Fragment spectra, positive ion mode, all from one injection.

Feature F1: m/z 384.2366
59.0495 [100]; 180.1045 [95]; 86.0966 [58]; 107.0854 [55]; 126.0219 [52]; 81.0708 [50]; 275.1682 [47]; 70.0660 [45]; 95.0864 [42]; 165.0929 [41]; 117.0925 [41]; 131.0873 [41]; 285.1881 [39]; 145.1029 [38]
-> Ion formula C20H34NO6+; adduct and structure open. A better scan would help confirm this. Elutes at 3.4 min.

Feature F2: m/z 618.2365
148.0039 [100]; 520.2708 [25] <C26H43NNaO6S+ (loss of H2O4S)>; 395.2556 [23]; 484.2490 [18]; 502.2599 [15]; 521.2751 [8]; 396.2586 [7]; 503.2637 [6]; 485.2527 [5]; 538.2808 [5] <C26H45NNaO7S+ (loss of SO3)>; 359.2342 [4]; 70.0653 [3]; 377.2520 [3]; 86.0965 [3]
-> [M+Na]+ of C26H45NO10S2; a weak lead is 3-Sulfocholyltaurine, CC(CCC(=O)NCCS(=O)(=O)O)C1CCC2C3C(O)CC4CC(OS(=O)(=O)O)CCC4(C)C3CC(O)C12C or something close to it. Elutes at 3.4 min.
Candidates for C26H45NO10S2 [M+Na]+, with the chance of each: 3-Sulfocholyltaurine, CC(CCC(=O)NCCS(=O)(=O)O)C1CCC2C3C(O)CC4CC(OS(=O)(=O)O)CCC4(C)C3CC(O)C12C, p=14%; CC(CCC(=O)NCCS(=O)(=O)O)C1CCC2C3C(OS(=O)(=O)O)CC4CC(O)CCC4(C)C3CC(O)C12C, p=9%; CC(CCC(=O)NCCS(=O)(=O)O)C1CCC2C3C(OS(=O)(=O)O)C(O)C4CC(O)CCC4(C)C3CCC12C, p=7%; something else, p=70%

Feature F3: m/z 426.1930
165.0910 [100] <C10H13O2+>; 301.1788 [25] <C19H25O3+ (loss of C2H7NO3S)>; 203.1069 [20] <C13H15O2+>; 283.1683 [13] <C19H23O2+ (loss of C2H9NO4S)>; 166.0945 [13]; 126.0220 [12] <C2H8NO3S+>; 177.0909 [10] <C11H13O2+>; 426.1936 [10] <precursor>; 149.0960 [9] <C10H13O+>; 208.0639 [8] <C7H14NO4S+>; 205.1223 [7] <C13H17O2+>; 189.0909 [6] <C12H13O2+>; 97.1011 [6] <C7H13+>; 302.1826 [6]
-> Likely formula C21H31NO6S ([M+H]+, ion C21H32NO6S+). Elutes at 3.4 min.

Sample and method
Organism: Mus musculus
MS platform: Q-Exactive
Preparation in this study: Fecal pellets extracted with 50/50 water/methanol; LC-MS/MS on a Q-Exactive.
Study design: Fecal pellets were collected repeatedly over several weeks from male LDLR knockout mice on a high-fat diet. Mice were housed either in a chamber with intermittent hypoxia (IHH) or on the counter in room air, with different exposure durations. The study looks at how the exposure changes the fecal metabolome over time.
Setting: On counter
Latitude and longitude as deposited: 32.84 N, 117.26 W
Treatment: room air control
Extract: 50/50 water/methanol
Material: feces
Medium: high-fat diet
Genotype: LDLR knockout
Cage: 12
Time: collection 6
Dose: 4 weeks
Study: Mouse Fecal Metabolites
